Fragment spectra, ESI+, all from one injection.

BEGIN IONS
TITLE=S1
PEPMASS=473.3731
95.0891 9
107.0860 22 C8H11+
108.0864 7
121.1004 11 C9H13+
135.1155 8
141.0551 16 C7H9O3+
142.0595 8
150.0904 14 C9H12NO+
192.1424 6
221.1556 9
233.2271 32 C17H29+
234.2301 5
245.2218 5 C13H29N2O2+
313.2557 7
346.2748 100 C22H36NO2+
347.2777 27
471.3145 29
END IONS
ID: Ion formula probably C29H49N2O3+. Observed at 8.2 min.

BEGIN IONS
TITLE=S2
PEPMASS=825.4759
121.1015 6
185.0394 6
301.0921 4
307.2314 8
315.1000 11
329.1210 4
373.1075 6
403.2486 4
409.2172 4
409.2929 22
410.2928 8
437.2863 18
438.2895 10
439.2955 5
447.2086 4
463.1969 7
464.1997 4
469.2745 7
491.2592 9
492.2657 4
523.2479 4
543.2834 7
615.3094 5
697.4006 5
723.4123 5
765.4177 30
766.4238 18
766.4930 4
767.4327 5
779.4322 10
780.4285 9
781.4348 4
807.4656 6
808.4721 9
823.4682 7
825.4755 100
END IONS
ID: Losses from the precursor: H2O to 807.4656, C2H6O to 779.4322. Small ions: 121.1015 C9H13+. Observed at 8.3 min.

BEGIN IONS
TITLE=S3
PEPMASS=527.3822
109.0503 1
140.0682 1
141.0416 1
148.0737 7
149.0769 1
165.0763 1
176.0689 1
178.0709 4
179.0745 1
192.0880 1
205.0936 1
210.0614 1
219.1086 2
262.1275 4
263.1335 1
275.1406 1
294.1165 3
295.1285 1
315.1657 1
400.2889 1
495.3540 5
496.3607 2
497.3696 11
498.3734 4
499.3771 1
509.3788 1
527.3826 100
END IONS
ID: Losses from the precursor: CH2O to 497.3696, CH4O to 495.3540. Observed at 7.9 min.

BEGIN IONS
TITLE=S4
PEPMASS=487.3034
141.0555 6 C7H9O3+
159.1147 5
175.1459 7
254.1011 8
269.2311 4
295.2423 9 C22H31+
313.2536 6 C22H33O+
387.2819 6
485.3376 12
487.3027 100 precursor
END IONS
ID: Ion formula probably C27H44NaO6+. This scan alone may not settle the call. Observed at 8.4 min.

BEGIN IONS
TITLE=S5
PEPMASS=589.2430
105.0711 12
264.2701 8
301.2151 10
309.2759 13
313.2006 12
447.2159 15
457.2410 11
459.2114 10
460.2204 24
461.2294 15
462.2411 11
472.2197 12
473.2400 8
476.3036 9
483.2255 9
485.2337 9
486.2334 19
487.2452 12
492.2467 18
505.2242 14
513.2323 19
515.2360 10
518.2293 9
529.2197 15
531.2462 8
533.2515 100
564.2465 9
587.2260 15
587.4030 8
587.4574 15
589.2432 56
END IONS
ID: Ion formula probably C35H33N4O5+. This scan alone may not settle the call. Observed at 8.7 min.

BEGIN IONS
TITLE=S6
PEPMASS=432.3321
103.0395 3
103.0754 2
129.0540 3
137.1315 2
141.0559 8
159.0635 5
239.2357 3
257.2527 3
313.2726 59 C19H37O3+
314.2798 15
315.1624 2
397.2950 100 C23H41O5+ (loss of H2O + NH3)
398.2977 30
399.2979 3
415.3079 5 C23H43O6+ (loss of NH3)
END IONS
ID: Ion formula probably C23H46NO6+. Observed at 8.3 min.

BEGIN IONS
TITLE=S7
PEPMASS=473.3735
95.0861 3
105.0677 3
107.0856 11 C8H11+
109.1020 5 C8H13+
121.1036 4
124.0747 6 C7H10NO+
131.0833 4
133.0980 4 C5H13N2O2+
141.0551 12 C7H9O3+
143.0829 3
145.1004 3
149.1293 6 C6H17N2O2+
150.0900 5
151.1493 3
159.1214 6
191.1819 5
233.2258 47 C17H29+
234.2278 6
257.1894 4
296.2464 4
318.2758 20
346.2731 100 C22H36NO2+
347.2779 22
348.2842 6
471.3090 19
END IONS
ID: Ion formula probably C29H49N2O3+. Observed at 8.0 min.

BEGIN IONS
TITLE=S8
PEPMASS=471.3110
107.0856 11 C8H11+
109.1019 8 C8H13+
121.1009 12 C9H13+
128.1061 5
129.0695 6 C10H9+
133.0995 6
135.1189 9
141.0549 45 C7H9O3+
142.0604 5
149.1306 6
155.0869 5
159.0652 5 C7H11O4+
163.1441 5
173.1359 5
177.1625 12 C13H21+
189.1688 7
191.1831 6
213.0773 14
225.1661 5
229.2035 8
233.2274 22 C17H29+
234.2256 9
245.2391 5
254.1060 5
269.2289 10
313.2546 8
318.2767 18
346.2735 96
347.2768 14
348.2769 9
471.3103 100 precursor
END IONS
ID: Ion formula probably C29H43O5+. Observed at 8.2 min.

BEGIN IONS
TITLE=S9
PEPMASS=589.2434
442.2068 2 C31H26N2O+•
447.2155 2
457.2365 6
458.2432 7 C31H30N4+•
460.2226 2
461.2291 3
483.2144 4
484.2223 5 C29H30N3O4+
485.2339 13
486.2369 8
487.2167 2 C33H29NO3+•
487.2508 2 C32H31N4O+
488.2306 2
489.2285 2 C31H29N4O2+
490.2358 4 C33H32NO3+ (loss of C2HN3O2)
498.2034 2
501.2247 3
502.2299 9
503.2326 3
504.2430 2 C33H32N2O3+•
505.2219 4 C31H29N4O3+ (loss of C4H4O2)
511.2146 2 C33H27N4O2+ (loss of C2H6O3)
513.2286 16 C33H29N4O2+ (loss of C2H4O3)
514.2311 4
515.2308 4
517.2621 2 C33H33N4O2+ (loss of C2O3)
529.2215 10 C33H29N4O3+ (loss of C2H4O2)
530.2245 3
531.2334 3
533.2535 14 C33H33N4O3+ (loss of C2O2)
545.2567 7 C34H33N4O3+ (loss of CO2)
546.2517 3
550.2542 2
571.2443 3
587.3605 2
589.2437 100 precursor
END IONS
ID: [M+H]+ of C35H32N4O5, probably C=CC1=C(C)c2cc3[nH]c(cc4nc(c5c6[nH]c(cc1n2)c(C)c6C(=O)C5C(O)OC)C(C=CC(=O)O)=C4C)c(C)c3C=C. Observed at 8.7 min.
Possible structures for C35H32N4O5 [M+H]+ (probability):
  C=CC1=C(C)c2cc3[nH]c(cc4nc(c5c6[nH]c(cc1n2)c(C)c6C(=O)C5C(O)OC)C(C=CC(=O)O)=C4C)c(C)c3C=C 70%
  other 30%

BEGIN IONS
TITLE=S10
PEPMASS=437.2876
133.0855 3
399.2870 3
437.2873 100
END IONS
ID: Ion formula probably C23H42NaO6+. Another ion of the same compound would help confirm this. Observed at 8.2 min.

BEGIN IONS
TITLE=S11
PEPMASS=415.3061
95.0827 1
103.0382 1
109.1008 1
123.1176 1
129.0541 3
141.0546 27 C7H9O3+
142.0592 3
159.0656 7 C7H11O4+
177.0774 1
221.2224 1
239.2363 5 C16H31O+
257.2451 1
313.2741 90 C19H37O3+
314.2774 20
315.2818 2
397.2951 100 C23H41O5+ (loss of H2O)
398.2986 21
399.3009 4
413.3145 1
END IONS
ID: Ion formula probably C23H43O6+. Observed at 8.3 min.

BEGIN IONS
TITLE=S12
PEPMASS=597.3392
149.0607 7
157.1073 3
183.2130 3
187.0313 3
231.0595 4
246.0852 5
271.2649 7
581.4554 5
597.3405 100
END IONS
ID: Composition C33H50NaO8+; not identified further. Another ion of the same compound would help confirm this. Observed at 8.1 min.

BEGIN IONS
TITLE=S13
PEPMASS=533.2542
448.2651 3
473.2612 3
476.2232 6 C32H30NO3+ (loss of CH3N3)
476.2606 4
477.2153 3 C31H29N2O3+ (loss of C2H4N2)
485.2075 5 C32H27N3O2+•
486.1945 6 C32H26N2O3+•
487.2418 4
488.2187 6
489.2686 5
500.2230 14 C32H28N4O2+•
501.2289 4
504.2211 4
505.2565 5 C32H33N4O2+ (loss of CO)
506.2343 4 C31H30N4O3+•
515.2430 40 C33H31N4O2+ (loss of H2O)
516.2493 20
517.2524 8
518.2522 3
519.2274 3
530.4159 3
531.3665 4
533.2546 100 precursor
END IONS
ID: Ion formula probably C33H33N4O3+. Observed at 8.7 min.

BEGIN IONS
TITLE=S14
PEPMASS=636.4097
105.0346 8
147.0807 7 C10H11O+
149.0597 100 C9H9O2+
150.0630 16
177.1206 6
184.1190 3
233.1903 9 C16H25O+
277.2149 5 C18H29O2+
634.3777 5
636.4119 69 precursor
END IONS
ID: Ion C35H58NO9+, likely [M+NH4]+ of C35H54O9; structure open. Observed at 8.0 min.
Possible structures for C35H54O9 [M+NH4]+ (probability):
  CC(C)(C)CC(C)(C)c1ccc(OCCOCCOCCOCCOCCOCCOCCOC(=O)c2ccccc2)cc1 (in silico) 17%
  CCCCCCCCc1ccc(OCCOCCOCCOCCOCCOCCOCCOC(=O)c2ccccc2)cc1 4%
  other 79%

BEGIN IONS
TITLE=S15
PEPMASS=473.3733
93.0709 2
95.0824 1
105.0711 1
107.0860 14 C8H11+
109.1005 1
110.0962 1
119.0876 2
121.1000 6
124.0747 2
128.1047 1
131.0855 1
135.1167 2
138.0911 2
149.1331 2
150.0901 4
151.0897 2
152.1096 2
164.1060 2
165.1634 1
177.1618 1
191.1801 4
233.2258 33 C17H29+
234.2284 8
247.2374 2
259.2372 1
318.2787 8 C21H36NO+
319.2791 2
346.2748 100 C22H36NO2+
347.2763 22
348.2799 4
END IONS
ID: Ion formula probably C29H49N2O3+. Observed at 7.9 min.

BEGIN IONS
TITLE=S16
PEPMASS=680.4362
105.0336 11 C7H5O+
121.0638 4 C8H9O+
147.0794 5 C10H11O+
149.0600 100 C9H9O2+
149.0977 3
150.0622 15
151.0640 4
165.0896 4
193.0894 2
233.1905 11 C16H25O+
234.1891 5
277.2150 14 C18H29O2+
351.2477 2
551.3051 3
680.4360 92 precursor
END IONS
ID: Tentatively CCCCCCCCc1ccc(OCCOCCOCCOCCOCCOCCOCCOCCOC(=O)c2ccccc2)cc1 (C37H58O10, [M+NH4]+). Observed at 7.9 min.
Possible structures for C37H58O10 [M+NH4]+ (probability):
  CCCCCCCCc1ccc(OCCOCCOCCOCCOCCOCCOCCOCCOC(=O)c2ccccc2)cc1 67%
  other 33%

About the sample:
Sample origin: Cyanobacteria
Acquired on: maXis
Dataset: Cyanobacteria Plate 32 33 34
Repository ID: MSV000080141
